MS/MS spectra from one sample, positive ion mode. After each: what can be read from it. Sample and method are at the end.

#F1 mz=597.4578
strong (>30%): 89.0597 [C4H9O2+] 133.0854 [C6H13O3+] 177.1116 [C8H17O4+]
medium (5-30%): 85.1018 [C6H13+] 87.0439 [C4H7O2+] 97.1019 [C7H13+] 99.1163 [C7H15+] 113.1338 117.0908 [C6H13O2+] 183.2113 [C13H27+] 221.1366 227.2365 [C15H31O+] 265.1660 271.2656 315.2898 [C19H39O3+] 415.2520 [C18H39O10+] 597.4579 [precursor]
weak (<5%): 83.0863 [C6H11+] 90.0635 107.0725 127.1454 134.0889 135.0991 141.1651 175.0965 195.1220 594.3768 595.3717
Result: Ion C31H65O10+, likely [M+H]+ of C31H64O10; structure open. Class: Organooxygen compounds. RT = 296 s.
Structure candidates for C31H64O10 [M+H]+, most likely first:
CCCCCCCCCCCCCOCCOCCOCCOCCOCCOCCOCCOCCOCCO, p=0.35
CCCCCCCCCCC(C)COCCOCCOCCOCCOCCOCCOCCOCCOCCO, p=0.04
CC(C)CCCCCCCCCCOCCOCCOCCOCCOCCOCCOCCOCCOCCO, p=0.04
CCCCCCCC(CCCCC)OCCOCCOCCOCCOCCOCCOCCOCCOCCO, p=0.03
other, p=0.54

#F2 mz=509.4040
strong (>30%): 89.0596 133.0860 177.1118
medium (5-30%): 85.1004 [C6H13+] 99.1151 127.1484 [C9H19+] 183.2121 221.1359 227.2371 [C15H31O+] 271.2622 [C17H35O2+] 327.2013 [C14H31O8+] 507.2937 509.4041 [precursor]
weak (<5%): 81.0693 [C6H9+] 83.0851 [C6H11+] 87.0447 [C4H7O2+] 90.0623 97.0988 107.0733 111.1172 113.1308 117.0907 134.0912 141.1614 195.1219 239.1485 283.1710 328.2031
Result: Ion C27H57O8+, likely [M+H]+ of C27H56O8; structure open. RT = 302 s.
Structure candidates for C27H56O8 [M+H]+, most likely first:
CCCCCCCCCCCCCOCCOCCOCCOCCOCCOCCOCCO, p=0.27
CC(C)CCCCCCCCCCOCCOCCOCCOCCOCCOCCOCCO, p=0.11
other, p=0.62

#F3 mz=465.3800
strong (>30%): 89.0594 133.0862 165.0915 [C10H13O2+]
medium (5-30%): 85.1020 [C6H13+] 99.1167 [C7H15+] 111.1176 [C8H15+] 113.1316 [C8H17+] 127.1507 166.0934 177.1132 183.2114 [C13H27+] 195.1240 283.1768 427.3527 465.3810 [precursor]
weak (<5%): 83.0854 117.0925 125.1312 137.0962 141.1636 221.1408 227.2348 239.1439 271.2627 [C17H35O2+] 284.1790 294.3181 315.2897 445.3522
Result: [M+H]+ of C25H52O7; a weak lead is CCCCCCCCCCCCCOCCOCCOCCOCCOCCOCCO or something close to it. RT = 306 s.
Structure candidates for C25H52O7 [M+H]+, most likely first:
CCCCCCCCCCCCCOCCOCCOCCOCCOCCOCCO, p=0.38
CC(C)CCCCCCCCCCOCCOCCOCCOCCOCCOCCO, p=0.06
other, p=0.56

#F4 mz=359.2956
strong (>30%): 121.1013 [C9H13+] 359.2947 [precursor]
medium (5-30%): 79.0550 [C6H7+] 81.0704 [C6H9+] 93.0705 [C7H9+] 95.0854 [C7H11+] 107.0858 [C8H11+] 109.1009 [C8H13+] 119.0846 [C9H11+] 123.1148 133.1016 [C10H13+] 135.1175 [C10H15+] 149.1326 [C11H17+] 151.1120 [C10H15O+] 161.1328 [C12H17+] 163.1484 [C12H19+] 169.1223 [C10H17O2+] 181.1259 189.1623 191.1829 195.1389 203.1791 [C15H23+] 249.1857 [C16H25O2+] 263.2032 323.2743 [C24H35+] 324.2796 [C24H36+•] 341.2838 [C24H37O+] 342.2881
Result: Tentatively Lithocholic acid, CC(CCC(=O)O)C1CCC2C3CCC4CC(O)CCC4(C)C3CCC12C (C24H40O3, [M+H-H2O]+). RT = 292 s.
Structure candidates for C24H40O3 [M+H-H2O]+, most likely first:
Lithocholic acid, CC(CCC(=O)O)C1CCC2C3CCC4CC(O)CCC4(C)C3CCC12C, p=0.58
CC(CCC(=O)O)C1CCC2C3CCC4CCCC(O)C4(C)C3CCC12C, p=0.04
7alpha-Hydroxy-5beta-cholan-24-oic Acid, CC(CCC(=O)O)C1CCC2C3C(O)CC4CCCCC4(C)C3CCC12C, p=0.03
other, p=0.35

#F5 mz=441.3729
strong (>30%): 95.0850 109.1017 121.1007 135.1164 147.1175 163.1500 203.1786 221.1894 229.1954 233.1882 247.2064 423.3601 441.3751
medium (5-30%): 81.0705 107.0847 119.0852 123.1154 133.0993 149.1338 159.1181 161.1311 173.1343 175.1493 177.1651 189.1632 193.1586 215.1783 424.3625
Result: By mass alone: 135.1164 C10H15+, 121.1007 C9H13+, 119.0852 C9H11+, 109.1017 C8H13+, 107.0847 C8H11+, 95.0850 C7H11+, 81.0705 C6H9+. RT = 322 s

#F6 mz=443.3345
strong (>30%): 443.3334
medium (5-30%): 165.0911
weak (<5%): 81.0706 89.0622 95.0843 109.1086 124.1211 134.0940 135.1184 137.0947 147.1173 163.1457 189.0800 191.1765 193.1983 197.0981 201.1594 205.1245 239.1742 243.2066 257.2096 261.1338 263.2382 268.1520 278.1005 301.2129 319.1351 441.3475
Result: Best ion formula, uncertain: C23H48NaO6+. This ion alone may not settle the call. RT = 305 s

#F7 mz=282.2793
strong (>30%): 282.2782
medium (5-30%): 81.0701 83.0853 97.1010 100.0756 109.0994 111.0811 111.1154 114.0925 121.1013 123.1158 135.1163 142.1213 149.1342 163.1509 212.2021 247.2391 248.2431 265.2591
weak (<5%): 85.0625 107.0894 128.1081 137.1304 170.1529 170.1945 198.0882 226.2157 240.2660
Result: Ion C18H36NO+, likely [M+H]+ of C18H35NO; structure open. RT = 356 s

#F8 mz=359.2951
strong (>30%): 135.1171 [C10H15+] 149.1318 [C11H17+] 359.2948 [precursor]
medium (5-30%): 81.0697 [C6H9+] 83.0853 [C6H11+] 93.0711 95.0852 [C7H11+] 107.0863 [C8H11+] 109.1013 [C8H13+] 121.1015 [C9H13+] 133.1002 [C10H13+] 147.1160 [C11H15+] 151.1140 163.1474 [C12H19+] 167.1046 169.1228 [C10H17O2+] 175.1488 [C13H19+] 177.1649 189.1657 191.1410 195.1378 [C12H19O2+] 209.1525 [C13H21O2+] 223.1691 [C14H23O2+] 235.1697 [C15H23O2+] 249.1850 [C16H25O2+] 263.1985 323.2740 [C24H35+] 341.2880
Result: Tentatively Lithocholic acid, CC(CCC(=O)O)C1CCC2C3CCC4CC(O)CCC4(C)C3CCC12C (C24H40O3, [M+H-H2O]+). RT = 291 s.
Structure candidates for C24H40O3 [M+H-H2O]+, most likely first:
Lithocholic acid, CC(CCC(=O)O)C1CCC2C3CCC4CC(O)CCC4(C)C3CCC12C, p=0.59
CC(CCC(=O)O)C1CCC2C3CCC4CCCC(O)C4(C)C3CCC12C, p=0.04
7alpha-Hydroxy-5beta-cholan-24-oic Acid, CC(CCC(=O)O)C1CCC2C3C(O)CC4CCCCC4(C)C3CCC12C, p=0.03
other, p=0.34

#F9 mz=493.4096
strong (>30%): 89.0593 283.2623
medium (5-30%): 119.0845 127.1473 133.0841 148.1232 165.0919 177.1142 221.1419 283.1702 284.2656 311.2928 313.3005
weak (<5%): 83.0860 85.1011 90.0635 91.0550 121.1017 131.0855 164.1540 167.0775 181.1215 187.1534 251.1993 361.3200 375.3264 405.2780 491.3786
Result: Composition C27H57O7+; not identified further. This scan alone may not settle the call. Much of the strong signal is not assigned to this ion. RT = 352 s

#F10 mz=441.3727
strong (>30%): 81.0693 [C6H9+] 95.0855 [C7H11+] 107.0858 [C8H11+] 109.1014 [C8H13+] 119.0866 121.1009 [C9H13+] 133.1012 [C10H13+] 135.1169 [C10H15+] 149.1326 [C11H17+] 159.1158 [C12H15+] 161.1321 [C12H17+] 163.1482 [C12H19+] 175.1475 [C13H19+] 189.1642 [C14H21+] 203.1792 [C15H23+] 215.1798 [C16H23+] 217.1934 221.1898 [C15H25O+] 229.1959 [C17H25+] 247.2059 [C17H27O+] 423.3643 424.3636 441.3724 [precursor]
medium (5-30%): 111.0788 123.1165 [C9H15+] 145.1004 [C11H13+] 147.1153 201.1625
Result: Composition C30H49O2+; not identified further. RT = 322 s

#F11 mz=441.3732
strong (>30%): 81.0692 [C6H9+] 95.0857 [C7H11+] 109.1003 [C8H13+] 111.0809 [C7H11O+] 119.0866 121.1018 [C9H13+] 123.1176 [C9H15+] 133.1012 [C10H13+] 135.1168 [C10H15+] 149.1335 163.1488 [C12H19+] 177.1630 [C13H21+] 189.1639 [C14H21+] 203.1825 215.1818 219.1747 [C15H23O+] 221.1905 [C15H25O+] 247.2067 423.3650 439.3583 441.3747 [precursor]
medium (5-30%): 93.0701 [C7H9+] 107.0863 [C8H11+] 145.1014 [C11H13+] 147.1163 [C11H15+] 175.1488 [C13H19+] 191.1812 424.3660
Result: Composition C30H49O2+; not identified further. Class: Prenol lipids. RT = 324 s

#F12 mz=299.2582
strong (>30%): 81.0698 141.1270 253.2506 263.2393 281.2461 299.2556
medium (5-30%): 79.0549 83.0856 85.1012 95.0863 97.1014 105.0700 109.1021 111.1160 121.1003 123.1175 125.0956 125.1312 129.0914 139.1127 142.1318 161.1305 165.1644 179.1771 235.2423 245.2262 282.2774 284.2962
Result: Mass differences fit H2O to 281.2461, 3 H2O to 245.2262, CH2O2 + H2O to 235.2423. By mass alone: 129.0914 C7H13O2+, 111.1160 C8H15+, 97.1014 C7H13+, 85.1012 C6H13+, 83.0856 C6H11+, 81.0698 C6H9+, 79.0549 C6H7+. RT = 309 s

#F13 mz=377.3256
strong (>30%): 89.0602 133.0849
medium (5-30%): 85.1012 [C6H13+] 87.0433 [C4H7O2+] 105.0688 [C8H9+] 107.0698 [C4H11O3+] 110.0605 117.0723 119.0847 [C9H11+] 125.0896 141.1653 143.0860 177.1093 189.0975 195.1238 196.1254 198.1498 199.1159 217.1227 227.2332 261.2220 [C18H29O+] 361.2385 375.3489
weak (<5%): 90.0635 99.1169 [C7H15+] 106.9447 111.1216 375.0076
Result: [M+H]+ of C21H44O5; a weak lead is 2-[2-[2-(2-tridecoxyethoxy)ethoxy]ethoxy]ethanol, CCCCCCCCCCCCCOCCOCCOCCOCCO or something close to it. This scan alone may not settle the call. RT = 318 s.
Structure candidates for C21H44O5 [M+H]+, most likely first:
2-[2-[2-(2-tridecoxyethoxy)ethoxy]ethoxy]ethanol, CCCCCCCCCCCCCOCCOCCOCCOCCO, p=0.53
other, p=0.47

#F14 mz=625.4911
strong (>30%): 89.0597 [C4H9O2+] 133.0863 [C6H13O3+] 177.1126 [C8H17O4+]
medium (5-30%): 83.0861 [C6H11+] 85.1023 91.0775 107.0716 111.1181 117.0908 [C6H13O2+] 127.1482 [C9H19+] 131.0701 [C6H11O3+] 134.0870 141.1662 155.1795 [C11H23+] 178.1166 211.2446 221.1404 255.2715 283.2631 [C18H35O2+] 299.2928 [C19H39O2+] 343.3205 [C21H43O3+] 415.2526 [C18H39O10+] 625.4948 [precursor]
weak (<5%): 265.1613 309.1866 344.3235 371.2227 622.0355
Result: [M+H]+ of C33H68O10; a weak lead is CCCCCCCCCCCCCCCOCCOCCOCCOCCOCCOCCOCCOCCOCCO or something close to it. RT = 337 s.
Structure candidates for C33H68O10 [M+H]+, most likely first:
CCCCCCCCCCCCCCCOCCOCCOCCOCCOCCOCCOCCOCCOCCO, p=0.37
other, p=0.63

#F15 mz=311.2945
strong (>30%): 81.0703 [C6H9+] 83.0850 [C6H11+] 85.0642 [C5H9O+] 95.0859 [C7H11+] 97.1008 [C7H13+] 109.1000 123.1184 151.1498 163.1479 [C12H19+] 275.2704
medium (5-30%): 99.0793 [C6H11O+] 102.1014 107.0854 [C8H11+] 125.1290 129.1270 [C8H17O+] 137.1309 143.1434 [C9H19O+] 149.1346 165.1657 169.1532 171.1218 177.1569 180.1821 219.2228 223.2059 [C15H27O+] 293.2793 294.2915 309.7269
Result: Composition C20H39O2+; not identified further. RT = 289 s

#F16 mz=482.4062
strong (>30%): 89.0593 133.0856 177.1118 283.1774 465.3800 [C25H53O7+]
medium (5-30%): 79.0543 [C6H7+] 85.1018 [C6H13+] 90.0638 97.1027 103.0403 107.0722 109.1010 [C8H13+] 113.1312 127.1482 [C9H19+] 141.1626 [C10H21+] 165.0886 183.2109 [C13H27+] 195.1234 [C8H19O5+] 221.1437 227.2386 239.1503 271.2676 272.2740 284.1803 315.2924 377.3235 466.3868 467.3929
Result: Ion C25H56NO7+, likely [M+NH4]+ of C25H52O7; structure open. RT = 306 s.
Structure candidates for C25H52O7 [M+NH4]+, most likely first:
CCCCCCCCCCCCCOCCOCCOCCOCCOCCOCCO, p=0.33
CC(C)CCCCCCCCCCOCCOCCOCCOCCOCCOCCO, p=0.15
other, p=0.52

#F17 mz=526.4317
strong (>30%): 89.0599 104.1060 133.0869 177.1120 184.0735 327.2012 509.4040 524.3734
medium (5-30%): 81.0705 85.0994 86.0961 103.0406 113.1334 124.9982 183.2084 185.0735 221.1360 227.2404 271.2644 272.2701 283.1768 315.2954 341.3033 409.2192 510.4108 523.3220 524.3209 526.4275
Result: Mass differences fit NH3 to 509.4040. By mass alone: 89.0599 C4H9O2+, 86.0961 C5H12N+, 81.0705 C6H9+. RT = 304 s

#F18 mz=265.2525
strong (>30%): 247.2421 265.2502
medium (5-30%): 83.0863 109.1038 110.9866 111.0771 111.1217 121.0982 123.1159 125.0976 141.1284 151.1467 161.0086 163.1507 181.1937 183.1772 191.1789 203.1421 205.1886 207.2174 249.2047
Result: Mass differences fit H2O to 247.2421. By mass alone: 123.1159 C9H15+. RT = 302 s

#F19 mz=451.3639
strong (>30%): 89.0596 133.0854 177.1122
medium (5-30%): 85.1009 [C6H13+] 90.0630 99.1163 [C7H15+] 113.1353 169.1980 188.1017 213.2232 257.2443 283.1780 451.3662 [precursor]
weak (<5%): 83.0854 [C6H11+] 87.0420 91.0760 [C4H11O2+] 97.0999 107.0708 111.1174 [C8H15+] 127.1468 134.0897 151.0771 161.1185 166.0886 195.1235 199.1261 221.1353 239.1456
Result: [M+H]+ of C24H50O7; a weak lead is Hexaethylene glycol monododecyl ether, CCCCCCCCCCCCOCCOCCOCCOCCOCCOCCO or something close to it. RT = 285 s.
Structure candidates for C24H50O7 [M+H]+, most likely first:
Hexaethylene glycol monododecyl ether, CCCCCCCCCCCCOCCOCCOCCOCCOCCOCCO, p=0.56
other, p=0.44

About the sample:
Sample origin: Homo sapiens
Mass spectrometer: maXis
Study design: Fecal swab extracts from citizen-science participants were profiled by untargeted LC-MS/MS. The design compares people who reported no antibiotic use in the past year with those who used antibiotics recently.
Sample metadata: material: feces (swab extract); extract: 90% ethanol; method: RP C18 LC-MS/MS positive, maXis qTOF
Study: AMG 500 antibiotics 09222016
MassIVE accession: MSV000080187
